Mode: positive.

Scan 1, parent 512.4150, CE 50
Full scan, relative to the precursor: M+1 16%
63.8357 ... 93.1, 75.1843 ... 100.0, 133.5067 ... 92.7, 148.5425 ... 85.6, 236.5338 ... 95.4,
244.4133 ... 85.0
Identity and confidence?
Tentative composition C26H58NO8+. This scan alone may not settle the call. Much of the strong signal is not assigned to this ion. Observed at 18.5 min.

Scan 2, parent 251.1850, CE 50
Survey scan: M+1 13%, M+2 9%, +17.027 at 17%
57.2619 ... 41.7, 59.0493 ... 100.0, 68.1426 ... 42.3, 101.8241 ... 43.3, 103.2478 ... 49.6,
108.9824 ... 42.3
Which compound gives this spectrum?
The ion is C12H27O5+. This scan alone may not settle the call. Much of the strong signal is not assigned to this ion. Observed at 18.5 min.

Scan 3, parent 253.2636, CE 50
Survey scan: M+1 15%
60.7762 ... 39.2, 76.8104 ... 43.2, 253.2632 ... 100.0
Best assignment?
Tentative composition C16H33N2+. This scan alone may not settle the call. Observed at 18.5 min.

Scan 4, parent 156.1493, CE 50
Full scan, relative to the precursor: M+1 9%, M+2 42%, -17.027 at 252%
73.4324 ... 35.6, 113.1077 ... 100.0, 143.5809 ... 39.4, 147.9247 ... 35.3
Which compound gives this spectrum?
The ion is C8H18N3+. This scan alone may not settle the call. Much of the strong signal is not assigned to this ion. Observed at 18.4 min.

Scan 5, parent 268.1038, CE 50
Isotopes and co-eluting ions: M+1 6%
136.0620 ... 100.0 "C5H6N5+", 166.1924 ... 23.1, 228.0387 ... 21.1, 239.7882 ... 20.7
Which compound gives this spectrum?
Tentative composition C10H14N5O4+. Estimated probability 0.71. Observed at 18.5 min.
Chance of each structure for C10H13N5O4 [M+H]+: 2-(hydroxymethyl)-5-(2-imino-1H-purin-9-yl)oxolane-3,4-diol, N=c1nc2c(c[nH]1)ncn2C1OC(CO)C(O)C1O, p=15% | Adenosine, Nc1ncnc2c1ncn2C1OC(CO)C(O)C1O, p=4% | something else, p=81%

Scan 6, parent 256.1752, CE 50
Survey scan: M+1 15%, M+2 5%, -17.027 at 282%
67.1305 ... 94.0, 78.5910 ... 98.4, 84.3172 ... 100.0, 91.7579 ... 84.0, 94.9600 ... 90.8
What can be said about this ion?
Tentative composition C10H26NO6+. This ion alone may not settle the call. Much of the strong signal is not assigned to this ion. Observed at 18.5 min.

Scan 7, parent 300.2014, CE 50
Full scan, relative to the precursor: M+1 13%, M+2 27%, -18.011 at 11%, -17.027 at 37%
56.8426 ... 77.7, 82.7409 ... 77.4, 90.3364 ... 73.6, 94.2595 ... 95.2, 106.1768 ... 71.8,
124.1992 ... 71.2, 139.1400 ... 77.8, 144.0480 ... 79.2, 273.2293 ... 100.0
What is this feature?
The ion is C12H30NO7+. This scan alone may not settle the call. Much of the strong signal is not assigned to this ion. Observed at 18.5 min.

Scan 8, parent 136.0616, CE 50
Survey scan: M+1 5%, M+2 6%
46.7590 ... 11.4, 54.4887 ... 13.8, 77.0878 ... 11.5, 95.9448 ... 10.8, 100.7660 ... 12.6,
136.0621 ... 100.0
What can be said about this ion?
The ion is C5H6N5+. This scan alone may not settle the call. Observed at 18.4 min.

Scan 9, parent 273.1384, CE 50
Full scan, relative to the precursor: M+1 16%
55.6400 ... 35.4, 75.7122 ... 35.4, 76.8291 ... 35.4, 90.4585 ... 37.1, 167.0725 ... 58.7 "C12H9N+•",
180.0810 ... 100.0 "C13H10N+ loss of C6H7N"
Best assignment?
Likely formula C19H16N2 ([M+H]+, ion C19H17N2+). Estimated probability 0.88. Observed at 18.4 min.
Chance of each structure for C19H16N2 [M+H]+: 9-(2-pyridin-2-ylethyl)carbazole, c1ccc(CCn2c3ccccc3c3ccccc32)nc1, p=30% | 9-(2-pyridin-4-ylethyl)carbazole, c1ccc2c(c1)c1ccccc1n2CCc1ccncc1, p=18% | 3-(carbazol-9-ylmethyl)aniline, Nc1cccc(Cn2c3ccccc3c3ccccc32)c1, p=5% | something else, p=47%

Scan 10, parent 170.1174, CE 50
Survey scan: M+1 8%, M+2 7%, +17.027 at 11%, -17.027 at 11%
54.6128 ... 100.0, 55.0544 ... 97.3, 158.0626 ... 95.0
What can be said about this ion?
The ion is C9H16NO2+. This scan alone may not settle the call. Much of the strong signal is not assigned to this ion. Observed at 18.5 min.

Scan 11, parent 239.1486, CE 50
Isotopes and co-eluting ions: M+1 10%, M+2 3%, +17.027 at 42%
54.2546 ... 19.7, 89.0595 ... 100.0 "C4H9O2+", 91.8708 ... 16.9, 112.3357 ... 18.7
Which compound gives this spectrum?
The ion is C10H23O6+. This scan alone may not settle the call. Estimated probability 0.96. Observed at 18.5 min.
Chance of each structure for C10H22O6 [M+H]+: pentaethylene glycol, OCCOCCOCCOCCOCCO, p=41% | something else, p=59%

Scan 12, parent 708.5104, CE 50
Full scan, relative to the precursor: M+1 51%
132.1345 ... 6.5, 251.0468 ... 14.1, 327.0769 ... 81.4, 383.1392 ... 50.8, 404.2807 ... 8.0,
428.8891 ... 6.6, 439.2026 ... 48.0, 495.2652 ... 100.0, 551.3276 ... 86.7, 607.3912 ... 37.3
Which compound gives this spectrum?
Candidate ion formulas, none certain: C44H71NO4P+ (score 0.39, explains 87%). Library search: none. Observed at 18.5 min.

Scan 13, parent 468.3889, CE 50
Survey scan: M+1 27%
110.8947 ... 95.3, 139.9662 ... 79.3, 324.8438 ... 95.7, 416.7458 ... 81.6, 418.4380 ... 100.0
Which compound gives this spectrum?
Tentative composition C24H54NO7+. This scan alone may not settle the call. Much of the strong signal is not assigned to this ion. Observed at 18.4 min.

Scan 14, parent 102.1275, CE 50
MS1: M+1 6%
46.0651 ... 4.8 "C2H8N+ loss of C4H8", 58.0651 ... 5.1 "C3H8N+ loss of C3H8", 61.0759 ... 2.5, 70.0216 ... 2.9, 74.0962 ... 14.5 "C4H12N+ loss of C2H4",
102.1276 ... 100.0 "C6H16N+ precursor"
Which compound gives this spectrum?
Likely Triethylamine, CCN(CC)CC (C6H15N, [M+H]+). Likely class: Organonitrogen compounds. Estimated probability 0.70. Observed at 18.5 min.
Chance of each structure for C6H15N [M+H]+: Triethylamine, CCN(CC)CC, p=70% | something else, p=30%

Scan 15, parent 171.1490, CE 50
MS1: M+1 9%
46.0651 ... 100.0 "C2H8N+", 53.9815 ... 21.9, 55.0542 ... 40.2 "C4H7+", 72.0444 ... 87.2 "C3H6NO+ loss of C6H13N", 89.0711 ... 88.6 "C3H9N2O+ loss of C6H10",
99.1250 ... 23.8, 107.9755 ... 25.4, 171.1513 ... 40.4
What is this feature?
Likely 3-Cyclohexyl-1,1-dimethylurea, CN(C)C(=O)NC1CCCCC1 (C9H18N2O, [M+H]+). Estimated probability 0.90. Observed at 18.4 min.
Chance of each structure for C9H18N2O [M+H]+: 3-Cyclohexyl-1,1-dimethylurea, CN(C)C(=O)NC1CCCCC1, p=90% | something else, p=10%

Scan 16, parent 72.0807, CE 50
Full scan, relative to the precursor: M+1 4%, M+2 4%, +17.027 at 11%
40.0368 ... 11.8, 44.0495 ... 20.6 "C2H6N+ loss of C2H4", 45.2827 ... 12.6, 55.0543 ... 30.0 "C4H7+ loss of NH3", 65.1330 ... 9.3,
72.0808 ... 100.0 "C4H10N+ precursor"
What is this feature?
Likely formula C4H9N ([M+H]+, ion C4H10N+). Estimated probability 0.91. Observed at 18.4 min.

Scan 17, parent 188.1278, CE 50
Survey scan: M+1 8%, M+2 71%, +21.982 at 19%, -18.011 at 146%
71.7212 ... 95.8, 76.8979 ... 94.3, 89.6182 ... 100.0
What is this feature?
Tentative composition C9H18NO3+. This scan alone may not settle the call. Much of the strong signal is not assigned to this ion. Observed at 18.5 min.

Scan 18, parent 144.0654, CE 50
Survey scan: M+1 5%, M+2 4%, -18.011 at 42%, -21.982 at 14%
40.2871 ... 25.6, 61.4633 ... 25.3, 72.0808 ... 100.0 "C4H10N+ loss of C2O3", 98.0603 ... 35.0 "C5H8NO+ loss of CH2O2", 133.4674 ... 28.3,
144.0660 ... 70.0 "C6H10NO3+ precursor"
Best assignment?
Likely formula C6H9NO3 ([M+H]+, ion C6H10NO3+). Estimated probability 0.88. Observed at 18.4 min.
Chance of each structure for C6H9NO3 [M+H]+: Trimethadione, CN1C(=O)OC(C)(C)C1=O, p=23% | something else, p=77%

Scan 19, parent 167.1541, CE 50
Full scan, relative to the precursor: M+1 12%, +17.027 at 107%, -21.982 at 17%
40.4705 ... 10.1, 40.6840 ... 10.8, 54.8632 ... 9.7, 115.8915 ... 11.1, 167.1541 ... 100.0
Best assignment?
Tentative composition C10H19N2+. This scan alone may not settle the call. Observed at 18.4 min.

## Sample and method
Species: Homo sapiens (uninfected)
MS platform: Thermo Orbitrap Exploris 240
Sample metadata: time: 12 h; dose: 41 µM; material: red blood cells; health: uninfected; chromatography: HILIC; Atlantis Premier BEH Z-HILIC (100 x 2.1mm, 1.7um)
Study: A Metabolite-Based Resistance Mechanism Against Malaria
